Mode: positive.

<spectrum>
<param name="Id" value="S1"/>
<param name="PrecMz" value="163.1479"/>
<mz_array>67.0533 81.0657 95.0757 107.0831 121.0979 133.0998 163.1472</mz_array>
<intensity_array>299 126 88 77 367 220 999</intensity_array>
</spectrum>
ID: Best ion formula, uncertain: C12H19+. May be an in-source fragment. tR 1222 s.

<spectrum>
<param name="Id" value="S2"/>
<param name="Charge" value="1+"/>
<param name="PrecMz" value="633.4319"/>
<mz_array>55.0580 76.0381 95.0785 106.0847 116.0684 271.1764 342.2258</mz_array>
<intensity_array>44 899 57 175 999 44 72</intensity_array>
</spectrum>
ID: By mass alone: 106.0847 C4H12NO2+, 76.0381 C2H6NO2+. tR 1349 s.

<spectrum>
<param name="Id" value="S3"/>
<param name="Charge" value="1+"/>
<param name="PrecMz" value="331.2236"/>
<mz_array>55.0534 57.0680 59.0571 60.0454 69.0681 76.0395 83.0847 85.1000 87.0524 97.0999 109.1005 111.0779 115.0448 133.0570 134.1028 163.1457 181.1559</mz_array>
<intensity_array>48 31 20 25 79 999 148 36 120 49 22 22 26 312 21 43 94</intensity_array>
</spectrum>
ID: By mass alone: 83.0847 C6H11+, 76.0395 C2H6NO2+. tR 1363 s.

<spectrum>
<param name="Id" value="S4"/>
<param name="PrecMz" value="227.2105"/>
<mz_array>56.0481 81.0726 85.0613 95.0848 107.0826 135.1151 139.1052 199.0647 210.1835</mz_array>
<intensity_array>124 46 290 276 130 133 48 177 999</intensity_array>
<assignment>"C3H6N+" "" "" "C7H11+" "" "C10H15+ loss of C3H12N2O" "" "" "C13H24NO+ loss of NH3"</assignment>
</spectrum>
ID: Best ion formula, uncertain: C13H27N2O+. This scan alone may not settle the call. tR 1441 s.

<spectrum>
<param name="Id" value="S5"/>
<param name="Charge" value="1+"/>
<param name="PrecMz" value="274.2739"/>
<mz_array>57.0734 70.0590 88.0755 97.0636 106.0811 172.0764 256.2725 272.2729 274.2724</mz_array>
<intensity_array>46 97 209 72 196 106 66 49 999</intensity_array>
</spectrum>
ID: Ion formula C16H36NO2+; adduct and structure open. tR 1483 s.

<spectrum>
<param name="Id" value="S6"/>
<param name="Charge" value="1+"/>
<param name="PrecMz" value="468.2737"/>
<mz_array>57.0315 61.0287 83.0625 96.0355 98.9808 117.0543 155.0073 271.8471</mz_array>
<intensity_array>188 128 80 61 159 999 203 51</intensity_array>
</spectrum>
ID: By mass alone: 117.0543 C5H9O3+, 61.0287 C2H5O2+. tR 1493 s.

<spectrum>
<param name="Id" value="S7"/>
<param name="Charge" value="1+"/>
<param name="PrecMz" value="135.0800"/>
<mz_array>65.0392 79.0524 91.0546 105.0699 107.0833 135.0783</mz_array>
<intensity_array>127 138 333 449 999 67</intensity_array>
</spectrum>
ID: C9H11O+; most likely C9H10O as [M+H]+. No structure assigned. tR 1530 s.

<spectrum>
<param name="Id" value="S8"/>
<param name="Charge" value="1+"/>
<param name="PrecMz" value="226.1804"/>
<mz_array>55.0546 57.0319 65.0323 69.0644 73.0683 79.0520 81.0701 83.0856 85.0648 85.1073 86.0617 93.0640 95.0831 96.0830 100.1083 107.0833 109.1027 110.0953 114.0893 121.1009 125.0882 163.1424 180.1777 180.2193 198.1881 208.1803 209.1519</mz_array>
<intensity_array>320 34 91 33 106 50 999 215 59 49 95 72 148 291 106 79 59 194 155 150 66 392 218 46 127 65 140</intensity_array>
<assignment>"C4H7+" "" "" "" "" "" "C6H9+" "C6H11+" "C5H9O+" "" "" "" "" "" "" "" "" "C7H12N+" "" "C9H13+" "" "" "" "" "" "" "C13H21O2+ loss of NH3"</assignment>
</spectrum>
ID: C13H24NO2+; most likely C13H23NO2 as [M+H]+. No structure assigned. tR 1543 s.

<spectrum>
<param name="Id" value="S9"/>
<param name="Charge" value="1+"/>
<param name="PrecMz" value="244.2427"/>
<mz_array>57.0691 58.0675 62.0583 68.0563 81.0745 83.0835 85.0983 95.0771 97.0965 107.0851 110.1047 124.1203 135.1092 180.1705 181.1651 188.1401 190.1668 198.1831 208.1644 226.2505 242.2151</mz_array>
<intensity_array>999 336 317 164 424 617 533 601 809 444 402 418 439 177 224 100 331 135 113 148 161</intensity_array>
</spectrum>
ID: Unknown. tR 1568 s.

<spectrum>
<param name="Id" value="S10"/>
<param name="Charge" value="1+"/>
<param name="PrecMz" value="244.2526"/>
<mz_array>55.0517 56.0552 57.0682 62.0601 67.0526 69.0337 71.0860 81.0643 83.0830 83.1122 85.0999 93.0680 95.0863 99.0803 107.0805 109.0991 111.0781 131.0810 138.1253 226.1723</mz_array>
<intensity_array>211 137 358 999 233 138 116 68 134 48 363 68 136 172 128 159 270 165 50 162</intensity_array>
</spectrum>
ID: No confident match or formula. tR 1570 s.

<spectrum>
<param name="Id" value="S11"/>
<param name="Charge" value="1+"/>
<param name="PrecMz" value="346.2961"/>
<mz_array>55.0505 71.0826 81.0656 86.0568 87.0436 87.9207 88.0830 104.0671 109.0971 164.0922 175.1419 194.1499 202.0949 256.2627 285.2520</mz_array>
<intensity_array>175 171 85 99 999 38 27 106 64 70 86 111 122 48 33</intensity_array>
<assignment>"" "" "" "" "C4H7O2+" "" "" "" "" "C6H14NO4+" "" "" "" "C16H34NO+ loss of C3H6O3" ""</assignment>
</spectrum>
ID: Best ion formula, uncertain: C19H40NO4+. This scan alone may not settle the call. tR 1572 s.

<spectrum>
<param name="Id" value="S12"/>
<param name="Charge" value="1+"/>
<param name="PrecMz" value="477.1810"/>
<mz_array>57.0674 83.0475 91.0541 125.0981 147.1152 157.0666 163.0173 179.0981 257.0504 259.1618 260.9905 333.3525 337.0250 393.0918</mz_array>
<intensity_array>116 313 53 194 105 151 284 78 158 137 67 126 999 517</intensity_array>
<assignment>"" "C5H7O+" "C7H7+" "" "C11H15+" "" "" "" "" "" "C5H11O8P2+" "" "C11H15O8P2+" ""</assignment>
</spectrum>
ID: Best ion formula, uncertain: C21H35O8P2+. This scan alone may not settle the call. tR 1574 s.
Possible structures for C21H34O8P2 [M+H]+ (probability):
CCOP1(=O)OCC2(CO1)COP(=O)(Oc1ccc(C(C)(C)C)cc1C(C)(C)C)OC2 (in silico), p=7%
CCOP1(=O)OCC2(CO1)COP(=O)(Oc1c(C(C)(C)C)cccc1C(C)(C)C)OC2 (in silico), p=3%
something else, p=90%

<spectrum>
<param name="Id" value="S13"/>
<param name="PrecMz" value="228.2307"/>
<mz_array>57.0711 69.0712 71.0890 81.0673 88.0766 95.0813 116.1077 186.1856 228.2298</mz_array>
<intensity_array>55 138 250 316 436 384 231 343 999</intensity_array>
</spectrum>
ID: Unassigned. tR 1662 s.

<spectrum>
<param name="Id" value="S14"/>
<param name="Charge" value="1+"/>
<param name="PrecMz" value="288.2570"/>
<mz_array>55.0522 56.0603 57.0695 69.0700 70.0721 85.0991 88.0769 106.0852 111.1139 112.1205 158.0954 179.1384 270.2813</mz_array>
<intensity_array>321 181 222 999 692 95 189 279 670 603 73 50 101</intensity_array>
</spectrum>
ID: By mass alone: 88.0769 C4H10NO+, 69.0700 C5H9+, 57.0695 C4H9+. tR 1668 s.

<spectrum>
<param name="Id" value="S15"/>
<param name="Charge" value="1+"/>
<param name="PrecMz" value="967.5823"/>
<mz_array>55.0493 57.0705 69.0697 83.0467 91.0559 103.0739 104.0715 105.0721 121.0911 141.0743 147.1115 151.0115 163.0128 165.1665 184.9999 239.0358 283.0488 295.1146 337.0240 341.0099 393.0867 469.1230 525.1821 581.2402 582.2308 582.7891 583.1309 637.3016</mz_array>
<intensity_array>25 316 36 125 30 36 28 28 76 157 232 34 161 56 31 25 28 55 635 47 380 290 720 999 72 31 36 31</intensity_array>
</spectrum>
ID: By mass alone: 147.1115 C6H15N2O2+, 57.0705 C4H9+. tR 1708 s.

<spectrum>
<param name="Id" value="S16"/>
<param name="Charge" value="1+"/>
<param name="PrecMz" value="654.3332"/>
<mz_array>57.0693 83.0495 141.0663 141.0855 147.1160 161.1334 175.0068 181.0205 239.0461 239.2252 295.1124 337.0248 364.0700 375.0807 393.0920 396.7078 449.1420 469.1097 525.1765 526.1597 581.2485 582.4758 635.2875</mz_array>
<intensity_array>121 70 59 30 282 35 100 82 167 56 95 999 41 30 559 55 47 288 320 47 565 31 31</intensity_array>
<assignment>"C4H9+" "C5H7O+" "C4H14O3P+" "" "C11H15+" "" "" "" "C11H12O4P+" "" "C22H15O+" "" "C13H20NO7P2+" "" "" "" "" "" "C25H35O8P2+" "" "" "" ""</assignment>
</spectrum>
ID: Tentatively CC(C)(C)c1ccc(OP2(=O)OCC3(CO2)COP(=O)(Oc2ccc(C(C)(C)C)cc2C(C)(C)C)OC3)c(C(C)(C)C)c1 (C33H50O8P2, [M+NH4]+). tR 1709 s.
Possible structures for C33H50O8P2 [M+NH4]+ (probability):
CC(C)(C)c1ccc(OP2(=O)OCC3(CO2)COP(=O)(Oc2ccc(C(C)(C)C)cc2C(C)(C)C)OC3)c(C(C)(C)C)c1, p=70%
something else, p=30%

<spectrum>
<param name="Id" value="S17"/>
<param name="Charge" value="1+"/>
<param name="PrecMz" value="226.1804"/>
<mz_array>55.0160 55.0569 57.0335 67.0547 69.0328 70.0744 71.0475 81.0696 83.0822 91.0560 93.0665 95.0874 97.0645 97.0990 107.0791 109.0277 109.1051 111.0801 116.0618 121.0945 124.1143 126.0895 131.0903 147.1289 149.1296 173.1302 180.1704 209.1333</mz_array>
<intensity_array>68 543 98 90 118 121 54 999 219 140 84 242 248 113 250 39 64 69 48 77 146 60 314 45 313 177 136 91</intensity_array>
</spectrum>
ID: Best ion formula, uncertain: C13H24NO2+. Some main peaks are unassigned, so the spectrum may be mixed. tR 1755 s.

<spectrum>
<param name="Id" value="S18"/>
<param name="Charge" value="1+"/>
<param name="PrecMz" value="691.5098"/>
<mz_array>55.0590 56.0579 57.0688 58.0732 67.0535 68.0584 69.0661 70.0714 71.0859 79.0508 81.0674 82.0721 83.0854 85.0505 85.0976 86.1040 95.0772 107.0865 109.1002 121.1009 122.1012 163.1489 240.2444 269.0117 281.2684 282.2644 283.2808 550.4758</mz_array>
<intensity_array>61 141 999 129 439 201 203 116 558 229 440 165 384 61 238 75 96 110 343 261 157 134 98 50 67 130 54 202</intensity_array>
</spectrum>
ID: Probably PE 32:1, C37H72NO8P, as [M+H]+. What was isolated is the M+1 isotope of that ion. tR 2025 s.

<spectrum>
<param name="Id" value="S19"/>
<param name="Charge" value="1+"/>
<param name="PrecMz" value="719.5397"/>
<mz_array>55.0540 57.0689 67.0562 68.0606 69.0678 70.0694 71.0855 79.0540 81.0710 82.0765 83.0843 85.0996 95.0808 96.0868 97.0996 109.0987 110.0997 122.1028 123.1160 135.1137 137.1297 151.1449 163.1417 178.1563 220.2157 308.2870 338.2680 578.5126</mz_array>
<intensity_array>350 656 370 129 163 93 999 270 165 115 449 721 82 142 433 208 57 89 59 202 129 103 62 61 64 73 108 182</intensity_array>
<assignment>"C4H7+" "C4H9+" "" "" "" "" "C5H11+" "C6H7+" "C6H9+" "" "C6H11+" "C6H13+" "" "" "C7H13+" "" "" "" "C9H15+" "C5H15N2O2+" "" "" "" "" "" "" "C20H36NO3+" "C36H68NO4+"</assignment>
</spectrum>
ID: Best ion formula, uncertain: C38H76N2O8P+. tR 2026 s.

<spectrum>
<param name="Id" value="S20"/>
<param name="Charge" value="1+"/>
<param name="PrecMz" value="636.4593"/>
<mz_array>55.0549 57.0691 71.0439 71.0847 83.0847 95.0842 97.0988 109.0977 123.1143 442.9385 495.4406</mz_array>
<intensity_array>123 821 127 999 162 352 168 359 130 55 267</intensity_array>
<assignment>"C4H7+" "C4H9+" "" "C5H11+" "C6H11+" "C7H11+" "" "" "" "" "C31H59O4+"</assignment>
</spectrum>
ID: Best ion formula, uncertain: C33H67NO8P+. Likely class: Glycerophospholipids. tR 2027 s.

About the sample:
Species: Vibrio cholerae
Acquired on: 6530A Q-TOF LC/MS
Preparation in this study: Cells washed with PBS, extracted with methanol:acetonitrile:ethyl acetate (1:1:1) by sonication, resuspended in water:acetonitrile 80:20. Nano-LC C18 with Q-TOF 6530 in positive mode, data-dependent MS2.
Sample: strain: O1 El Tor A1552 smooth variant; medium: Lysogeny Broth
Dataset: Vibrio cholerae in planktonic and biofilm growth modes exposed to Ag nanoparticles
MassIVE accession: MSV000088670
